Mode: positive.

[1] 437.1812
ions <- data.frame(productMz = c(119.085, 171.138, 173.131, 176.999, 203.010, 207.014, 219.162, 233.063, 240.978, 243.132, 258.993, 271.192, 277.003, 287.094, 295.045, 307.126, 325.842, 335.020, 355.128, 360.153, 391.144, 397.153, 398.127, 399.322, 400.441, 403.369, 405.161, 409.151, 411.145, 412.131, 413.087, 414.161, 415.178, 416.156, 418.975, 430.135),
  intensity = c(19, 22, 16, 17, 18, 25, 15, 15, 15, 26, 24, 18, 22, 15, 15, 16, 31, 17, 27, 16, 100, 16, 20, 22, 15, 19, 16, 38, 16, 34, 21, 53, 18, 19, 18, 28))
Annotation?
Losses from the precursor: C2H4 to 409.151. Fragments with one fitting formula: 119.085 C9H11+. Observed at 5.1 min.

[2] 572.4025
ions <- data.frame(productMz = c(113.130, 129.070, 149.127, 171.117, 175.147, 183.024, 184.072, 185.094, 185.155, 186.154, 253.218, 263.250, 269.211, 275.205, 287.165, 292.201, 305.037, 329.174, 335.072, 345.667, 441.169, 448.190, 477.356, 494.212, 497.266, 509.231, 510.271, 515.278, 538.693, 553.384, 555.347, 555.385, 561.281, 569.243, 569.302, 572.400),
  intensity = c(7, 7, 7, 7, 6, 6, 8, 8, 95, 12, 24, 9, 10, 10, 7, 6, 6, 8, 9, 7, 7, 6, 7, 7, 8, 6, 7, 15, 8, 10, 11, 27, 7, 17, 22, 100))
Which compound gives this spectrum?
Fragments with one fitting formula: 171.117 C13H15+, 149.127 C6H17N2O2+, 129.070 C10H9+. Observed at 5.3 min.

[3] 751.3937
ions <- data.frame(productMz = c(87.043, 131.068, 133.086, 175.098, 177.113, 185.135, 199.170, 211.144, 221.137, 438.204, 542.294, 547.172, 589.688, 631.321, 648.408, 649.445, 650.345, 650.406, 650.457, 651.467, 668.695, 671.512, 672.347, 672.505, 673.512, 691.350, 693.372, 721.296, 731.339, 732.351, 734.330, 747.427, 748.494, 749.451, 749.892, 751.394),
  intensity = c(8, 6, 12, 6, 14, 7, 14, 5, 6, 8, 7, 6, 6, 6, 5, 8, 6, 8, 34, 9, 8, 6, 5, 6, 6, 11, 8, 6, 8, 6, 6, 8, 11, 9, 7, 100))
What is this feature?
Tentative composition C35H60NO16+. The selected precursor is its M+1 isotope peak. Observed at 5.7 min.

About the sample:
Organism: Homo sapiens
Instrument: maXis impact HD
Method: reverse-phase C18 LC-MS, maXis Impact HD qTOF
Material: stool (fecal swab)
Extract: 90% ethanol-water
Title: American Gut Phase 1 - Metabolomics
Accession: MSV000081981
